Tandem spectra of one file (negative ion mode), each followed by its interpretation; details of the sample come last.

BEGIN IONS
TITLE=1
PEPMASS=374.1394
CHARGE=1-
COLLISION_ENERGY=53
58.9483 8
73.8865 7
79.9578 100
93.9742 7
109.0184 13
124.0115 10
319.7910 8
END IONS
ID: Tentative composition C23H20NO4-. This scan alone may not settle the call. Much of the strong signal is not assigned to this ion. The spectrum may be mixed. tR 1.9 min.

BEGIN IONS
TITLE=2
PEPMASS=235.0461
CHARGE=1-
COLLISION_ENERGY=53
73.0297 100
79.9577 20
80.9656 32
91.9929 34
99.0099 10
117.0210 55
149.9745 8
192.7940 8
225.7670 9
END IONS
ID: Tentative composition C8H11O8-. This scan alone may not settle the call. Much of the strong signal is not assigned to this ion. tR 1.9 min.

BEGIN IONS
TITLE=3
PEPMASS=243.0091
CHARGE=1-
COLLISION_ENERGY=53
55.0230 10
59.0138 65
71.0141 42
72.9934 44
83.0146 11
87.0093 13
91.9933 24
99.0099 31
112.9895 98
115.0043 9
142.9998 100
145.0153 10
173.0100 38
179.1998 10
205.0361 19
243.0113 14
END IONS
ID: Low-mass fragments fit 87.0093 C3H3O3-, 72.9934 C2HO3-, 71.0141 C3H3O2-, 59.0138 C2H3O2-. tR 2.0 min.

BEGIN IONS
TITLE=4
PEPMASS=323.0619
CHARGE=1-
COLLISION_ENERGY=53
73.0297 100 C3H5O2-
99.0096 9 C4H3O3-
117.0208 56
END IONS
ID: Tentative composition C11H15O11-. Another ion of the same compound would help confirm this. Confidence 0.88. tR 2.0 min.

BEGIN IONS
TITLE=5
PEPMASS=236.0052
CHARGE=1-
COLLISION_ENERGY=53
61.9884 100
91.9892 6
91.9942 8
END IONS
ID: Ranked ion formulas (unconfirmed): C7H10NO4S2- (70% of fragment height); C6H6NO9- (56% of fragment height). tR 2.1 min.

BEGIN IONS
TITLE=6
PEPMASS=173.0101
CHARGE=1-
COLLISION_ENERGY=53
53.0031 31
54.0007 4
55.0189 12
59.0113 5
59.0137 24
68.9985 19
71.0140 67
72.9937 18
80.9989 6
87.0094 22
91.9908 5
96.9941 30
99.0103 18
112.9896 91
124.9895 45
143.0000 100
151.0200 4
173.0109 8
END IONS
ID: Losses from the precursor: CH2O to 143.0000, C2H4O2 to 112.9896, C2H2O3 to 99.0103, C3H2O3 to 87.0094. Low-mass fragments fit 71.0140 C3H3O2-, 59.0137 C2H3O2-, 55.0189 C3H3O-. tR 2.2 min.

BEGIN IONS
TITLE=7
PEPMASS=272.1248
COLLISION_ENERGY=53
62.0947 27
87.0569 73 C3H7N2O-
88.0409 100 C3H6NO2-
91.9917 61
186.1249 40 C8H16N3O2- (loss of C3H2O3)
272.1263 57 precursor
END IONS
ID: Tentatively CC(=O)NC(C)C(=O)NC(C)C(=O)NC(C)C(=O)O or a related isomer (C11H19N3O5, [M-H]-). Confidence 0.69. tR 2.2 min.
Structure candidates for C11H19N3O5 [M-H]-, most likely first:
CC(=O)NC(C)C(=O)NC(C)C(=O)NC(C)C(=O)O: 69%
not listed: 31%

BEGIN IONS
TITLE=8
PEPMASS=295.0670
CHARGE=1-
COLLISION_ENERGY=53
54.0447 12
61.9936 13
71.0141 25 C3H3O2-
89.0252 100 C3H5O3-
96.9612 14
105.0412 15
112.9894 29
143.0004 21
END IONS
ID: Tentative composition C10H15O10-. This scan alone may not settle the call. Confidence 0.86. tR 2.3 min.

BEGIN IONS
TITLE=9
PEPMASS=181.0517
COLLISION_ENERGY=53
81.0176 48
83.9300 59
119.0520 65 C5H8FO2- (loss of CH2O3)
134.0388 100
135.0461 93 C5H8FO3- (loss of CH2O2)
146.8700 51
163.0408 65 C6H8FO4- (loss of H2O)
181.0524 84 precursor
END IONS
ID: Tentative composition C6H10FO5-. Confidence 0.62. tR 2.3 min.

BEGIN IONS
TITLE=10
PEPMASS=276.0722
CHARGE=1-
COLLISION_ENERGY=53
74.0249 97 C2H4NO2-
75.9739 33
91.9915 100
129.1307 42
220.1808 40
END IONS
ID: Tentative composition C10H14NO8-. This scan alone may not settle the call. Confidence 0.88. tR 2.4 min.

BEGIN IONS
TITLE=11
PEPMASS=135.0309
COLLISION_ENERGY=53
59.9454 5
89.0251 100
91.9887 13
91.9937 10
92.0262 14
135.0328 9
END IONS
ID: Losses from the precursor: HNCO to 92.0262, CH2O2 to 89.0251. tR 2.5 min.

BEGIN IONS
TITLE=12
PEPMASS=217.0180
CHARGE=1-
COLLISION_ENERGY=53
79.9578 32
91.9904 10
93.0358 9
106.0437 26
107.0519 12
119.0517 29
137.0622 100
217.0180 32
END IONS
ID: Likely formula C8H10O5S ([M-H]-, ion C8H9O5S-). tR 2.5 min.

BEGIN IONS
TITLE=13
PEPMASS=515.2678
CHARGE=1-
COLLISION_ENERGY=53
79.9578 28
81.9535 5
96.9611 14 HO4S-
407.2812 100 C24H39O5-
515.2737 44 precursor
END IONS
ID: Likely formula C26H44O8S ([M-H]-, ion C26H43O8S-). Class: Steroids and steroid derivatives. Confidence 0.81. tR 2.6 min.
Structure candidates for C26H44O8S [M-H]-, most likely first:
CC(CCC(=O)OCCS(=O)(=O)O)C1CCC2C3C(O)CC4CC(O)CCC4(C)C3CC(O)C12C: 35%
CC(CCC(=O)OCCS(=O)(=O)O)C1CCC2C3C(O)C(O)C4CC(O)CCC4(C)C3CCC12C (in silico): 6%
not listed: 59%

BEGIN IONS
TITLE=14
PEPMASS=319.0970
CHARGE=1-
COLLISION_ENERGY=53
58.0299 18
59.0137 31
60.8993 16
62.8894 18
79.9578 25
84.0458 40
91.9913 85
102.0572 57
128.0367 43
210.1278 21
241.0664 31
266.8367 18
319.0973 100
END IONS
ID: Low-mass fragments fit 84.0458 C4H6NO-, 59.0137 C2H3O2-, 58.0299 C2H4NO-. tR 2.6 min.

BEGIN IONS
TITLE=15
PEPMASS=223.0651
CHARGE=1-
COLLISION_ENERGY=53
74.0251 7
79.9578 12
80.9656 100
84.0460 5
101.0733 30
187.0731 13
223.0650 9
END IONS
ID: Low-mass fragments fit 84.0460 C4H6NO-. tR 2.7 min.

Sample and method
Species: Mus musculus
Mass spectrometer: Thermo Q Exactive Orbitrap
Study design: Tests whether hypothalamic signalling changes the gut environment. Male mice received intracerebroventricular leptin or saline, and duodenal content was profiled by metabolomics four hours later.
Time: 4 h after injection
Dose: 3 µg per mouse
Material: duodenum intestinal content
Treatment: intracerebroventricular leptin
Sample metadata: sample source: Intestinal content
Study: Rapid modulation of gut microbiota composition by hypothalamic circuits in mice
